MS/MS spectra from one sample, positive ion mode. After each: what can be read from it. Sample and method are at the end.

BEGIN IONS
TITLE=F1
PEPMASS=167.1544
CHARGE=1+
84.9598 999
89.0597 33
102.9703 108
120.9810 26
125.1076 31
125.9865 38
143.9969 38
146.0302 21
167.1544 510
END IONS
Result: Best ion formula, uncertain: C10H19N2+. The call may need more than this one scan. Some main peaks are unassigned, so the spectrum may be mixed. RT = 5.5 min

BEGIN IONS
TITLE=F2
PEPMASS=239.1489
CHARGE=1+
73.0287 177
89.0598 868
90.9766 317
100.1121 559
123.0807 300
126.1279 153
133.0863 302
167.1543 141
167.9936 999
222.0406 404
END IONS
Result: Ion formula C10H23O6+; adduct and structure open. Some main peaks are unassigned, so the spectrum may be mixed. RT = 5.5 min

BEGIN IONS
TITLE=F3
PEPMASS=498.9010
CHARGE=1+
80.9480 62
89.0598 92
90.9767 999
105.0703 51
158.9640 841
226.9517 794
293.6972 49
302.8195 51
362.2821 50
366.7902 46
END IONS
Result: Reads as salt cluster ion (C7H3O10F6Na6+). RT = 5.5 min

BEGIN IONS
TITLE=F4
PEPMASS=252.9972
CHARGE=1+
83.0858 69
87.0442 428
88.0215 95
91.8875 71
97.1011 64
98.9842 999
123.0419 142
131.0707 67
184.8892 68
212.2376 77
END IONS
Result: No confident match or formula. RT = 5.6 min

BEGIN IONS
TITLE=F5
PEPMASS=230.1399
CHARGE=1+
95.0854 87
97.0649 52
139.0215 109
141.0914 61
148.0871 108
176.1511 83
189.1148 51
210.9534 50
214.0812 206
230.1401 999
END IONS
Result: Best ion formula, uncertain: C12H16N5+. This scan alone may not settle the call. RT = 5.5 min

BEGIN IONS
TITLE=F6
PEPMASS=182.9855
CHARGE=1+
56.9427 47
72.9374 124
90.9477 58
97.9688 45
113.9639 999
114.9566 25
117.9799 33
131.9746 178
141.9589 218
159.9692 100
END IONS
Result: Reads as inorganic or metal-containing ion. RT = 5.4 min

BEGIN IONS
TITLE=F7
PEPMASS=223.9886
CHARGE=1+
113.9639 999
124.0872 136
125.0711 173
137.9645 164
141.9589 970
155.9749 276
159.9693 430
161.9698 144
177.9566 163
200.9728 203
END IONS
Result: Reads as inorganic or metal-containing ion. RT = 5.4 min

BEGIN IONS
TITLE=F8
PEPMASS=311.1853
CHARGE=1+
57.0704 166 C4H9+
90.9766 122
107.9669 83
158.9643 52
209.1174 999 C12H17O3+ loss of C5H10O2
210.1209 109
237.1120 815 C13H17O4+ loss of C4H10O
238.1153 152
255.1228 179 C13H19O5+ loss of C4H8
293.1738 70
END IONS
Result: Ion C17H27O5+, likely [M+H]+ of C17H26O5; structure open. RT = 5.6 min

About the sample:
MS platform: Q Exactive
Study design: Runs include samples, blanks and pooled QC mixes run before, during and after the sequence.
Title: Laboratory UC Berkeley Metabolomics
MassIVE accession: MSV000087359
